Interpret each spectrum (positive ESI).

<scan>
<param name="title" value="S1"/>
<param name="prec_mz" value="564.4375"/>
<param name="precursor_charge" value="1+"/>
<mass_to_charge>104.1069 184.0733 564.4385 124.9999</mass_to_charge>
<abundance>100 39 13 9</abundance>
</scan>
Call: Ion C30H63NO6P+, likely [M+H]+ of C30H62NO6P; structure open. tR 32.3 min.

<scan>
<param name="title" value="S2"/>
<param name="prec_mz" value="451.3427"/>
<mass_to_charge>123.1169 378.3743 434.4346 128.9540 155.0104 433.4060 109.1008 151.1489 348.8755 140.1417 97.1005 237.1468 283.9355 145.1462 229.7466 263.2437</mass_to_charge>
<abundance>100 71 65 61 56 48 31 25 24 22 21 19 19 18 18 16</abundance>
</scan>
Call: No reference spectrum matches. No confident formula. Small ions: 123.1169 C9H15+, 109.1008 C8H13+, 97.1005 C7H13+. tR 32.3 min.

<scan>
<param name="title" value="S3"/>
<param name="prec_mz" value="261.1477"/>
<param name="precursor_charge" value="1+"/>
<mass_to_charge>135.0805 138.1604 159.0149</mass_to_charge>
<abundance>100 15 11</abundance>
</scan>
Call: Best ion formula, uncertain: C16H21O3+. tR 32.4 min.
Candidates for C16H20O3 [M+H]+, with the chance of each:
- COc1ccc(CC2(C)C(=O)CCCC2=O)cc1C: 0.12
- COc1ccc(CC2CCCC2=CC(=O)O)cc1C: 0.04
- something else: 0.84

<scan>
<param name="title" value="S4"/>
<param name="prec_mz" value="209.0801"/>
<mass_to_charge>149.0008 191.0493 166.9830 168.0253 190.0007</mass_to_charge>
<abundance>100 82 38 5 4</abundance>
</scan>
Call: Best ion formula, uncertain: C11H13O4+. A better scan would help confirm this. Much of the strong signal is not assigned to this ion. tR 32.5 min.

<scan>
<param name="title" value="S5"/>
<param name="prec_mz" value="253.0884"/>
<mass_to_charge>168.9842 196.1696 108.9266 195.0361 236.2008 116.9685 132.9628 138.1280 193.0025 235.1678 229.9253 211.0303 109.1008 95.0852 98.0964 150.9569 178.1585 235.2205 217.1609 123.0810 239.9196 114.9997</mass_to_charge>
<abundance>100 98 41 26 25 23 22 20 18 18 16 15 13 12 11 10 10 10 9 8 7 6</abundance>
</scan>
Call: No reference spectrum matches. No confident formula. Small ions: 123.0810 C8H11O+, 109.1008 C8H13+, 95.0852 C7H11+. tR 32.8 min.

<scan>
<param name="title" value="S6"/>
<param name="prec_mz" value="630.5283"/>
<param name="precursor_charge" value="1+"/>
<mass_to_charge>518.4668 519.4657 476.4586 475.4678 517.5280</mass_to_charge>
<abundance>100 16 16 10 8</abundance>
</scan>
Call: Likely inorganic or metal-containing ion. A better scan would help confirm this. tR 33.0 min.

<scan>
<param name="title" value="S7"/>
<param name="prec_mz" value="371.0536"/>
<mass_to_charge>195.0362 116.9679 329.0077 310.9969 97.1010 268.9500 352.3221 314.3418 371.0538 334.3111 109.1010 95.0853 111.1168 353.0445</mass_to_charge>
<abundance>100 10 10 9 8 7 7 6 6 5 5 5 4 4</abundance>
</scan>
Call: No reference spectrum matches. No confident formula. Precursor loses C3H6 to 329.0077. Small ions: 109.1010 C8H13+, 97.1010 C7H13+. tR 33.0 min.

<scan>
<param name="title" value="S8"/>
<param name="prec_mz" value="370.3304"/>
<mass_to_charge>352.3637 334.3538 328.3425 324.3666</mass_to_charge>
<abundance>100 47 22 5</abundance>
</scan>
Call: The ion is C22H44NO3+. A better scan would help confirm this. Much of the strong signal is not assigned to this ion. tR 33.1 min.

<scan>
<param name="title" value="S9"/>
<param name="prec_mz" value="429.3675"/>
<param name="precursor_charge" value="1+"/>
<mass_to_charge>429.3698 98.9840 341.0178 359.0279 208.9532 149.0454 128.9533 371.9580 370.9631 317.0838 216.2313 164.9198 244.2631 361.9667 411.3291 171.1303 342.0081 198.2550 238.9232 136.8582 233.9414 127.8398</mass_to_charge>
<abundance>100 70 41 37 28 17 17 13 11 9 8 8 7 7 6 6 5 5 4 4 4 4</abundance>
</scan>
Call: Likely siloxane background ion. tR 33.3 min.

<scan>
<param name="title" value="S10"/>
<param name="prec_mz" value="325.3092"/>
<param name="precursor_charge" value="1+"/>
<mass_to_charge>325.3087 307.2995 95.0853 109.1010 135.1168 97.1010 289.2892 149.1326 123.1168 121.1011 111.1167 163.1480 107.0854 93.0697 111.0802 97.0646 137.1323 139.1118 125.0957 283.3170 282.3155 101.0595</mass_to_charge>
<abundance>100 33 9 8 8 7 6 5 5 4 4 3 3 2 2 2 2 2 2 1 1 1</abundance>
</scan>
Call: Assigned ions: 307.2995 C21H39O+, 135.1168 C10H15+, 109.1010 C8H13+, 95.0853 C7H11+. Ion C21H41O2+, likely [M+H]+ of C21H40O2; structure open. tR 33.6 min.

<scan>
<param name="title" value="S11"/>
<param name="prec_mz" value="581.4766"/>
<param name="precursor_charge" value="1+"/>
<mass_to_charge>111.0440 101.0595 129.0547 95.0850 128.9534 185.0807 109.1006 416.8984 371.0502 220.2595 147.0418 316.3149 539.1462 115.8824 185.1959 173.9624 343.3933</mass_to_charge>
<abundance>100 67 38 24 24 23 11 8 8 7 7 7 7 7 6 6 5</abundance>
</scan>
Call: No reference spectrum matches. Tentative formulas, best first: C35H65O6+ 0.67. Top candidate: [M+H]+ of C35H64O6. Small ions: 129.0547 C6H9O3+, 111.0440 C6H7O2+, 109.1006 C8H13+, 101.0595 C5H9O2+, 95.0850 C7H11+. tR 33.6 min.

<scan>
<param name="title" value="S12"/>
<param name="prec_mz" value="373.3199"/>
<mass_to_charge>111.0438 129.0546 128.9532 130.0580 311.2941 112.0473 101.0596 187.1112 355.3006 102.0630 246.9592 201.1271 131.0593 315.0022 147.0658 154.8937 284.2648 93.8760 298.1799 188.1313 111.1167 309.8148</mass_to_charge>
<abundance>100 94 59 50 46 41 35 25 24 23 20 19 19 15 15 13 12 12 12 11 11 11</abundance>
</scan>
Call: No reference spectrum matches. No confident formula. Small ions: 129.0546 C6H9O3+, 111.1167 C8H15+, 111.0438 C6H7O2+, 101.0596 C5H9O2+. tR 33.7 min.

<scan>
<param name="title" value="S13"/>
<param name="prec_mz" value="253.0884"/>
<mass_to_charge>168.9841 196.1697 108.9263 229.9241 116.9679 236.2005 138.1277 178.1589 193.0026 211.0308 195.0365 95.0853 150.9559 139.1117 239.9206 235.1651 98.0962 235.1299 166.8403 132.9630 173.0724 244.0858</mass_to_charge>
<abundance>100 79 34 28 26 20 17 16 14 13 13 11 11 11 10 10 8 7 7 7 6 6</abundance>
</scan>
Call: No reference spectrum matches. No confident formula. Small ions: 139.1117 C9H15O+, 95.0853 C7H11+. tR 33.8 min.

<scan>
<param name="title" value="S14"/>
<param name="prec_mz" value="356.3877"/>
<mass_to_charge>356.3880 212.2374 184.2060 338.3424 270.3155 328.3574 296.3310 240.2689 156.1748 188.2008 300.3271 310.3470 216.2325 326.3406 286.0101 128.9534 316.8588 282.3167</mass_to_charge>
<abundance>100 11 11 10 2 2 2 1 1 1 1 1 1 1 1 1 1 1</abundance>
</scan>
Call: Main product ions: 212.2374 C14H30N+, 184.2060 C12H26N+. Best ion formula, uncertain: C23H50NO+. tR 33.9 min.

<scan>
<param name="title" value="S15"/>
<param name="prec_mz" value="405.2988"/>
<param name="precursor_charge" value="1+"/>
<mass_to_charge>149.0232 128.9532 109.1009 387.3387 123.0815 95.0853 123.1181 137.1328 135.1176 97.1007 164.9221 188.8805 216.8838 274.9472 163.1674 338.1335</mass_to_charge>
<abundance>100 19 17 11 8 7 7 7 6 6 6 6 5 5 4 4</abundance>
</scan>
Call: Best ion formula, uncertain: C25H41O4+. A better scan would help confirm this. tR 33.9 min.

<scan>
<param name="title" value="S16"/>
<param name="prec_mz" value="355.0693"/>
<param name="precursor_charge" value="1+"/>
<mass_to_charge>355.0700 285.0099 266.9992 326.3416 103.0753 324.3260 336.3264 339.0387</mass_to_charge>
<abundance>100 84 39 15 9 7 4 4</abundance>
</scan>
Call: Likely siloxane background ion. tR 34.1 min.

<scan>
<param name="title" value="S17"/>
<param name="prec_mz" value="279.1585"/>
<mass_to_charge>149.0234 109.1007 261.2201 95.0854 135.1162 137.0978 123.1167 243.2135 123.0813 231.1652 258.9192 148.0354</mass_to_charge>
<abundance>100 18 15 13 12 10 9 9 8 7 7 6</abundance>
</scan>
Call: Fragments: 149.0234 C8H5O3+, 135.1162 C10H15+, 109.1007 C8H13+, 95.0854 C7H11+. Ion C16H23O4+, likely [M+H]+ of C16H22O4; structure open. Class: Benzene and substituted derivatives. tR 34.1 min.
Candidates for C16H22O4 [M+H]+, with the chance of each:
- Dibutyl phthalate, CCCCOC(=O)c1ccccc1C(=O)OCCCC: 0.30
- Diisobutyl phthalate, CC(C)COC(=O)c1ccccc1C(=O)OCC(C)C: 0.07
- MEHP, CCCCC(CC)COC(=O)c1ccccc1C(=O)O: 0.05
- something else: 0.58

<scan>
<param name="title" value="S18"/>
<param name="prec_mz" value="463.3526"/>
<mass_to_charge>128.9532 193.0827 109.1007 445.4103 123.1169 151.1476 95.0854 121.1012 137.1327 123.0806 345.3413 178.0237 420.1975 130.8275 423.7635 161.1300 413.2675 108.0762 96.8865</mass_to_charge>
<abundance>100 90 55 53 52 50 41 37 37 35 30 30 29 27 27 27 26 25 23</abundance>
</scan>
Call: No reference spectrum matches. No confident formula. Small ions: 151.1476 C11H19+, 137.1327 C10H17+, 123.1169 C9H15+, 123.0806 C8H11O+, 121.1012 C9H13+, 109.1007 C8H13+, 95.0854 C7H11+. tR 34.3 min.

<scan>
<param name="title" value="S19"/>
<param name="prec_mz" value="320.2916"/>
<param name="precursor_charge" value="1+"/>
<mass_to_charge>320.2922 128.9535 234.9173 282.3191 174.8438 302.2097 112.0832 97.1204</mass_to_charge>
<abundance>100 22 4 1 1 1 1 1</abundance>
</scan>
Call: Best ion formula, uncertain: C19H39NNaO+. Another ion of the same compound would help confirm this. tR 34.6 min.

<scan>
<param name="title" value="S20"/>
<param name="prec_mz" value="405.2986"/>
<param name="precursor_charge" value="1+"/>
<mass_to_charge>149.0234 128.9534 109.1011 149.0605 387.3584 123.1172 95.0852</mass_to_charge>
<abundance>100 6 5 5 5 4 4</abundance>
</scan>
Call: Best ion formula, uncertain: C25H41O4+. Class: Benzene and substituted derivatives. tR 34.9 min.

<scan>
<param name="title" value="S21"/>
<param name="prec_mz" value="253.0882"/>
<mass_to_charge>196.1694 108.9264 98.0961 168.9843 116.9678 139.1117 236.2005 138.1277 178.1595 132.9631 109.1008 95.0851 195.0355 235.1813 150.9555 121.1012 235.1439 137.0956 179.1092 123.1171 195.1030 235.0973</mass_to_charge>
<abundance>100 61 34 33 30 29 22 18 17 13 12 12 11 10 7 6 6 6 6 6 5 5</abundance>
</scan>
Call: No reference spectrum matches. No confident formula. Small ions: 139.1117 C9H15O+, 123.1171 C9H15+, 121.1012 C9H13+, 109.1008 C8H13+, 95.0851 C7H11+. tR 35.1 min.

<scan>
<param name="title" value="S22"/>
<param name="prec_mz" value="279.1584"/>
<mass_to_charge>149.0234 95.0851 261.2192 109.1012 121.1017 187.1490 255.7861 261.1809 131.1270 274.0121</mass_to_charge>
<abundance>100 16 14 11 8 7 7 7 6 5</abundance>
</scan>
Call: Peaks explained: 149.0234 C8H5O3+, 95.0851 C7H11+. Ion C16H23O4+, likely [M+H]+ of C16H22O4; structure open. Class: Benzene and substituted derivatives. tR 35.1 min.
Candidates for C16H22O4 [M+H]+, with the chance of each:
- Dibutyl phthalate, CCCCOC(=O)c1ccccc1C(=O)OCCCC: 0.30
- Diisobutyl phthalate, CC(C)COC(=O)c1ccccc1C(=O)OCC(C)C: 0.07
- MEHP, CCCCC(CC)COC(=O)c1ccccc1C(=O)O: 0.05
- something else: 0.58

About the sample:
Source: Homo sapiens
Acquired on: LTQ Orbitrap Velos
Method: lipidomics, positive mode
Time: 0 hours
Treatment: MERS-CoV delta4b mutant infection
Material: Calu-3 2B4 cells
Title: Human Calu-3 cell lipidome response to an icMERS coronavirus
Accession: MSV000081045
